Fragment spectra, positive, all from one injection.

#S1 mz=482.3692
over 50% at m/z 157.1224 [C9H17O2+].
15 to 50% at m/z 99.0805 [C6H11O+]	115.0755 [C6H11O2+]	81.0701 [C6H9+]	95.0856 [C7H11+]	107.0856 [C8H11+]	121.1012	133.1012	109.0649 [C7H9O+]	119.0855 [C9H11+].
Call: Likely formula C24H48O8 ([M+NH4]+, ion C24H52NO8+). RT 583 s.

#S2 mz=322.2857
over 50% at m/z 263.2369 [C18H31O+ (CH5N3 lost)].
15 to 50% at m/z 322.2853 [C19H36N3O+ precursor]	99.0804 [C6H11O+].
up to 15% at m/z 233.1537	95.0492 [C6H7O+]	165.1273 [C11H17O+]	245.2264 [C18H29+ (CH7N3O lost)]	137.1324 [C10H17+]	81.0700 [C6H9+]	95.0855 [C7H11+].
Call: Ion formula C19H36N3O+; adduct and structure open. This scan alone may not settle the call. RT 589 s.

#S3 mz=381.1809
over 50% at m/z 232.0758 [C16H10NO+].
15 to 50% at m/z 250.0862 [C16H12NO2+]	115.0754 [C6H11O2+].
up to 15% at m/z 81.0700 [C6H9+]	109.1012 [C8H13+]	107.0856 [C8H11+]	93.0699 [C7H9+]	133.1011	121.1011	145.1012 [C11H13+].
Call: Tentatively CCC(COC(=O)C(C#N)=C(c1ccccc1)c1ccccc1)CC(=O)O or a related isomer (C22H21NO4, [M+NH4]+). Class: Benzene and substituted derivatives. RT 590 s.
Ranked candidates for C22H21NO4 [M+NH4]+: CCC(COC(=O)C(C#N)=C(c1ccccc1)c1ccccc1)CC(=O)O 13%; 4-acetyloxybutyl 2-cyano-3,3-diphenylprop-2-enoate, CC(=O)OCCCCOC(=O)C(C#N)=C(c1ccccc1)c1ccccc1 6%; something else 81%

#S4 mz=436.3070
over 50% at m/z 150.0775 [C6H8N5+].
15 to 50% at m/z 190.1087 [C9H12N5+]	107.0855 [C8H11+]	95.0855 [C7H11+].
up to 15% at m/z 436.3066 [C26H38N5O+ precursor]	109.1012 [C8H13+]	133.1013	121.1012	119.0856 [C9H11+]	81.0700 [C6H9+].
Call: Likely formula C26H38N5O ([M]+, ion C26H38N5O+). RT 591 s.

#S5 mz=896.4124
over 50% at m/z 155.0703 [C8H11O3+].
15 to 50% at m/z 241.1070 [C12H17O5+].
up to 15% at m/z 259.1175 [C12H19O6+]	345.1542 [C16H25O8+]	87.0441 [C4H7O2+]	173.0809 [C8H13O4+]	431.1908 [C20H31O10+]	327.1433	191.0915	277.1284.
Call: [M+NH4]+ of C40H62O21, probably CC(O)CC(=O)OC(C)CC(=O)OC(C)CC(=O)OC(C)CC(=O)OC(C)CC(=O)OC(C)CC(=O)OC(C)CC(=O)OC(C)CC(=O)OC(C)CC(=O)OC(C)CC(=O)O. Class: Carboxylic acids and derivatives. RT 591 s.
Ranked candidates for C40H62O21 [M+NH4]+: CC(O)CC(=O)OC(C)CC(=O)OC(C)CC(=O)OC(C)CC(=O)OC(C)CC(=O)OC(C)CC(=O)OC(C)CC(=O)OC(C)CC(=O)OC(C)CC(=O)OC(C)CC(=O)O 71%; something else 29%

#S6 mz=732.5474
over 50% at m/z 117.0910 [C6H13O2+].
15 to 50% at m/z 175.1329 [C9H19O3+]	115.0754 [C6H11O2+].
up to 15% at m/z 233.1748 [C12H25O4+]	99.0804 [C6H11O+]	109.1012 [C8H13+]	101.0960 [C6H13O+]	107.0853 [C8H11+]	81.0703 [C6H9+]	87.0440 [C4H7O2+].
Call: Tentatively PPG (12), CC(O)COC(C)COC(C)COC(C)COC(C)COC(C)COC(C)COC(C)COC(C)COC(C)COC(C)COC(C)CO (C36H74O13, [M+NH4]+). Class: Organooxygen compounds. RT 592 s.
Ranked candidates for C36H74O13 [M+NH4]+: PPG (12), CC(O)COC(C)COC(C)COC(C)COC(C)COC(C)COC(C)COC(C)COC(C)COC(C)COC(C)COC(C)CO 67%; OCCCOCCCOCCCOCCCOCCCOCCCOCCCOCCCOCCCOCCCOCCCOCCCO 5%; something else 28%

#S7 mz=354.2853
over 50% at m/z 103.0754 [C5H11O2+].
15 to 50% at m/z 273.2212	180.1145 [C11H16O2+•]	319.2277	95.0855 [C7H11+].
up to 15% at m/z 93.0699 [C7H9+]	107.0856 [C8H11+]	305.1754	83.0856 [C6H11+]	301.2166.
Call: Tentative composition C17H40NO6+. This spectrum alone may not be enough to confirm it. RT 593 s.
Ranked candidates for C17H36O6 [M+NH4]+: CCOCC(C)OCC(C)OCC(C)OCC(C)OCC(C)O 11%; CCOC(C)COC(C)COC(C)COC(C)COC(C)CO 3%; something else 86%

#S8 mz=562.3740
over 50% at m/z 104.1069 [C5H14NO+]	562.3742 [C32H52NO7+ precursor].
15 to 50% at m/z 132.1019 [C6H14NO2+].
up to 15% at m/z 107.0856 [C8H11+]	178.1075 [C7H16NO4+]	86.0964 [C5H12N+]	95.0856 [C7H11+]	105.0698	119.0856	95.0490.
Call: Tentatively LDGCC 22:6, CCC=CCC=CCC=CCC=CCC=CCC=CCCC(=O)OCC(O)COC(OCC[N+](C)(C)C)C(=O)[O-] or a related isomer (C32H51NO7, [M+H]+). RT 601 s.
Ranked candidates for C32H51NO7 [M+H]+: LDGCC 22:6, CCC=CCC=CCC=CCC=CCC=CCC=CCCC(=O)OCC(O)COC(OCC[N+](C)(C)C)C(=O)[O-] 64%; CCC=CCC=CCC=CCC=CCC=CCC=CCCC(=O)OC(CO)COC(OCC[N+](C)(C)C)C(=O)[O-] (in silico) 3%; something else 33%

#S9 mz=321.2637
over 50% at m/z 219.1381	89.0598.
15 to 50% at m/z 191.1429	133.0859	109.1012 [C8H13+]	95.0855 [C7H11+]	163.1118 [C11H15O+]	83.0856 [C6H11+]	303.2317	303.1955.
Call: Likely formula C17H36O5 ([M+H]+, ion C17H37O5+). This scan alone may not settle the call. RT 603 s.

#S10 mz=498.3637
over 50% at m/z 199.1692 [C12H23O2+].
15 to 50% at m/z 236.1494 [C10H22NO5+].
up to 15% at m/z 100.1121	81.0701 [C6H9+]	95.0855 [C7H11+]	144.1018	89.0598 [C4H9O2+]	133.0860	109.1011	107.0857.
Call: Tentative composition C24H52NO9+. This spectrum alone may not be enough to confirm it. RT 605 s.

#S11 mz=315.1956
over 50% at m/z 315.1953 [C20H27O3+ precursor]	187.1116 [C13H15O+].
15 to 50% at m/z 297.1847 [C20H25O2+ (H2O lost)]	269.1897 [C19H25O+ (CH2O2 lost)]	229.1951 [C17H25+ (C3H2O3 lost)]	95.0855 [C7H11+]	107.0855 [C8H11+]	81.0700 [C6H9+]	119.0855 [C9H11+].
up to 15% at m/z 109.1011 [C8H13+].
Call: Tentatively CC(C)c1ccc2c(c1)C(=O)CC1C(C)(C(=O)O)CCCC21C or a related isomer (C20H26O3, [M+H]+). Class: Prenol lipids. RT 610 s.
Ranked candidates for C20H26O3 [M+H]+: CC(C)c1ccc2c(c1)C(=O)CC1C(C)(C(=O)O)CCCC21C 12%; something else 88%

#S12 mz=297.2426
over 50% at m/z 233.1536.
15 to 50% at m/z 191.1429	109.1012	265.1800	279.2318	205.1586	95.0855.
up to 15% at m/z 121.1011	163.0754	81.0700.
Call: Ion formula C18H33O3+; adduct and structure open. Much of the strong signal is not assigned to this ion. RT 616 s.

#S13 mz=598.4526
over 50% at m/z 157.1223 [C9H17O2+].
15 to 50% at m/z 99.0805 [C6H11O+]	115.0754 [C6H11O2+]	81.0700 [C6H9+]	117.0910 [C6H13O2+].
up to 15% at m/z 101.0962 [C6H13O+]	95.0855 [C7H11+]	175.1329 [C9H19O3+]	97.0649 [C6H9O+]	93.0699 [C7H9+].
Call: Likely formula C30H60O10 ([M+NH4]+, ion C30H64NO10+). RT 617 s.
Ranked candidates for C30H60O10 [M+NH4]+: C=CCOCC(C)OCC(C)OCC(C)OCC(C)OCC(C)OCC(C)OCC(C)OCC(C)OCC(C)O (in silico) 9%; 1,5,9,13,17,21,25,29,33,37-decaoxacyclotetracontane, C1COCCCOCCCOCCCOCCCOCCCOCCCOCCCOCCCOCCCOC1 5%; C=CCOC(C)COC(C)COC(C)COC(C)COC(C)COC(C)COC(C)COC(C)COC(C)CO (in silico) 3%; something else 83%

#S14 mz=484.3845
over 50% at m/z 89.0597 [C4H9O2+]	133.0858.
15 to 50% at m/z 85.1013 [C6H13+]	177.1121 [C8H17O4+].
up to 15% at m/z 327.2011 [C14H31O8+]	467.3575 [C24H51O8+ (NH3 lost)]	229.2161 [C14H29O2+]	117.0909 [C6H13O2+]	273.2421	87.0441.
Call: Tentatively CCCCCCCCCCOCCOCCOCCOCCOCCOCCOCCO or a related isomer (C24H50O8, [M+NH4]+). Class: Organooxygen compounds. RT 620 s.
Ranked candidates for C24H50O8 [M+NH4]+: CCCCCCCCCCOCCOCCOCCOCCOCCOCCOCCO 66%; something else 34%

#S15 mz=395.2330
over 50% at m/z 232.0757.
15 to 50% at m/z 109.1012 [C8H13+]	250.0862 [C16H12NO2+]	127.1116 [C8H15O+]	81.0701 [C6H9+]	129.0909 [C7H13O2+]	95.0854 [C7H11+]	107.0855 [C8H11+].
up to 15% at m/z 128.1151	121.1012.
Call: Ion formula C24H31N2O3+; adduct and structure open. Class: Benzene and substituted derivatives. This scan alone may not settle the call. RT 620 s.

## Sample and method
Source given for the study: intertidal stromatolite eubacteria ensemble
Acquired on: Q Exactive
Method: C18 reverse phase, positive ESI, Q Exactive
Material: pool water (dissolved organic matter)
Setting: stromatolite barrage pool
Site: S6
Project: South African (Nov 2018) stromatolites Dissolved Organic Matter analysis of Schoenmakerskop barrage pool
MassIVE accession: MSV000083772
